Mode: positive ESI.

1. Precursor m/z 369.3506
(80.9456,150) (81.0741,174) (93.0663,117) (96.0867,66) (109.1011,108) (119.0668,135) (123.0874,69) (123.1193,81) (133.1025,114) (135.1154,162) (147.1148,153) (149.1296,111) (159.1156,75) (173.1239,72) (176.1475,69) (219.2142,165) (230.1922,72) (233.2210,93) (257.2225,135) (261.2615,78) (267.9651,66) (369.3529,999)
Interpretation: By mass alone: 159.1156 C12H15+, 135.1154 C10H15+, 109.1011 C8H13+. Formula: undetermined. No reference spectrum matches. It comes off at 9.6 min.

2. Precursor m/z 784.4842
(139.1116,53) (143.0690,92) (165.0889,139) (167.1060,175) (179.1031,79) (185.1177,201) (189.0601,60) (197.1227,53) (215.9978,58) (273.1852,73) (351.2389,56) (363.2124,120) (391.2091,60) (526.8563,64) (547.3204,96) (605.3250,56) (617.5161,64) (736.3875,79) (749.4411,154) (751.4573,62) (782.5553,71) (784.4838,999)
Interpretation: By mass alone: 167.1060 C10H15O2+, 143.0690 C7H11O3+. Formula: undetermined. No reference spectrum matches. It comes off at 9.9 min.

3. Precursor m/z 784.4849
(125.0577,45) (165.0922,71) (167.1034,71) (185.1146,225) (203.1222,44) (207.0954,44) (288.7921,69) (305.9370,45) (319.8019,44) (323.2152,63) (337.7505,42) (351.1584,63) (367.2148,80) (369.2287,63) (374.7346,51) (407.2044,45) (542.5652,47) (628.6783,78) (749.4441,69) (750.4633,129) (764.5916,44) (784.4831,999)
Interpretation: Best ion formula, uncertain: C41H70NO13+. This scan alone may not settle the call. It comes off at 9.9 min.

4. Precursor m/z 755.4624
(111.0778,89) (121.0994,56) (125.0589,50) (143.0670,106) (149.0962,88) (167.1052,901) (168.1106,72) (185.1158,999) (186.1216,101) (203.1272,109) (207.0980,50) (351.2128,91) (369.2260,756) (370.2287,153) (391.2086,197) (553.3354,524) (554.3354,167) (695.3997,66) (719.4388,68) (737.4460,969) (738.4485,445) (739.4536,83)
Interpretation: Precursor loses H2O to 737.4460. By mass alone: 125.0589 C7H9O2+. Formula: undetermined. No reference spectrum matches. It comes off at 10.6 min.

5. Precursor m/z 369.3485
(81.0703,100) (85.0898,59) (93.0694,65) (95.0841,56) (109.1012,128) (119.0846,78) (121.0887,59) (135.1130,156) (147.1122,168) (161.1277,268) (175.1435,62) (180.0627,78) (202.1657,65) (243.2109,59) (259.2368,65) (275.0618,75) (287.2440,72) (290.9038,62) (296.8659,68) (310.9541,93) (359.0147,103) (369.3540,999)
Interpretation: By mass alone: 161.1277 C7H17N2O2+, 147.1122 C6H15N2O2+, 119.0846 C9H11+, 93.0694 C7H9+. Formula: undetermined. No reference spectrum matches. It comes off at 9.6 min.

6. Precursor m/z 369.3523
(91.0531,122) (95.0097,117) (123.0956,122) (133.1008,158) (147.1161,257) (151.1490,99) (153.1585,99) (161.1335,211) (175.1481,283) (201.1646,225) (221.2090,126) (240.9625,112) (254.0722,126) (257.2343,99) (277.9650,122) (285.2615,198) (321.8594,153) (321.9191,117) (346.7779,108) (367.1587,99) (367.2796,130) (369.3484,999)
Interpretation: Best ion formula, uncertain: C27H45+. This scan alone may not settle the call. It comes off at 9.6 min.

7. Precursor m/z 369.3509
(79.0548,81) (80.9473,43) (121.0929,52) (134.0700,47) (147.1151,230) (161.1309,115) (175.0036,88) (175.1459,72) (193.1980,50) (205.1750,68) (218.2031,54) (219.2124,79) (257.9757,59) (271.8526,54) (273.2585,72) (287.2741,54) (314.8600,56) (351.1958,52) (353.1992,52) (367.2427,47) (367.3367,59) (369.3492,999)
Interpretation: The ion is C27H45+. This scan alone may not settle the call. It comes off at 9.5 min.

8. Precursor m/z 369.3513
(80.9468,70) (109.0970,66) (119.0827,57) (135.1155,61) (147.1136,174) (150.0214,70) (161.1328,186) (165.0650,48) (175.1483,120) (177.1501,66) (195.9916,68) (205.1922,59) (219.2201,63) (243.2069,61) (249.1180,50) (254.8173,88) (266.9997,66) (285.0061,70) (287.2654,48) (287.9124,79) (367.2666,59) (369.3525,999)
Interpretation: By mass alone: 135.1155 C10H15+. Formula: undetermined. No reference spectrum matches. It comes off at 9.5 min.

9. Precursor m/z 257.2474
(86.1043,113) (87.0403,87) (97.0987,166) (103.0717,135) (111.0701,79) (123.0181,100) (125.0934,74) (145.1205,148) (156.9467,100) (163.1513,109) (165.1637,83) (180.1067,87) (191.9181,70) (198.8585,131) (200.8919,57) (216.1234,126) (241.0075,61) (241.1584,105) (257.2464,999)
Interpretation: The ion is C16H33O2+. This scan alone may not settle the call. It comes off at 10.4 min.

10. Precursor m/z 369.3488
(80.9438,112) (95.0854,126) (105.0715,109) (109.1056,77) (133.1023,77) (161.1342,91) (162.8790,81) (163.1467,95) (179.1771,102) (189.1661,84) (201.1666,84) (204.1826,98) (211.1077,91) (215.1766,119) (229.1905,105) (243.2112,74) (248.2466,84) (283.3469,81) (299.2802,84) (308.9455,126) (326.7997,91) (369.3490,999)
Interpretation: Best ion formula, uncertain: C27H45+. This scan alone may not settle the call. It comes off at 9.6 min.

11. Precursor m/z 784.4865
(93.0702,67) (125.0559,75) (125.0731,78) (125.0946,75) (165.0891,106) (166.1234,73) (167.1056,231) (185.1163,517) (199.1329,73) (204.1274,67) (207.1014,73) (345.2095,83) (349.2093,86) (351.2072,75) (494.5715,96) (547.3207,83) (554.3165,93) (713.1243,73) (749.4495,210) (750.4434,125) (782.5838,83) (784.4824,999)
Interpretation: Best ion formula, uncertain: C41H70NO13+. This scan alone may not settle the call. It comes off at 9.9 min.

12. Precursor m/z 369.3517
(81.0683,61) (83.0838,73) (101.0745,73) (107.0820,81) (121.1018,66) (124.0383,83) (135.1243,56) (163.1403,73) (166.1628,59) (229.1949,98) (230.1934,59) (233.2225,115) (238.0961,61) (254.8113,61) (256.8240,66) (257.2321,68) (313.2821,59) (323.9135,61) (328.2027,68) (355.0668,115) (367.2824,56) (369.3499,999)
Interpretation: The ion is C27H45+. This scan alone may not settle the call. It comes off at 9.5 min.

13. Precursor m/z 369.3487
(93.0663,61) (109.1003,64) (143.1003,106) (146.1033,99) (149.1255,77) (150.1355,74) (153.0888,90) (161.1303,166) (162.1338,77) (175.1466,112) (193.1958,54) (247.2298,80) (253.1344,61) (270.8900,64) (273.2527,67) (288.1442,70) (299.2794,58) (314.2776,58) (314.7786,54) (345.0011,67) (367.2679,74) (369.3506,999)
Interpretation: By mass alone: 109.1003 C8H13+. Formula: undetermined. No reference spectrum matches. It comes off at 9.6 min.

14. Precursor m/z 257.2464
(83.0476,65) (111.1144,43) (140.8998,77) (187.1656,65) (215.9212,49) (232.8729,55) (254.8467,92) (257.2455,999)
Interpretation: Best ion formula, uncertain: C16H33O2+. This scan alone may not settle the call. It comes off at 10.4 min.

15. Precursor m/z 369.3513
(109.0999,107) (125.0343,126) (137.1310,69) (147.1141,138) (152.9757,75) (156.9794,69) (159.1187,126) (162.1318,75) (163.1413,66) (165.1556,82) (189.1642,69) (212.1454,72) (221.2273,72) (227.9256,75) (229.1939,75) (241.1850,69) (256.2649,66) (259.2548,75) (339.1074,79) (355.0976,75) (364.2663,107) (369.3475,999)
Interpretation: The ion is C27H45+. This scan alone may not settle the call. It comes off at 9.6 min.

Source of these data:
Acquired on: maXis
Sample metadata: run type: standard; material: monactin; method: maXis
Title: Standards and Controls Relating to Belizean Sediment Metabolome Analysis
MassIVE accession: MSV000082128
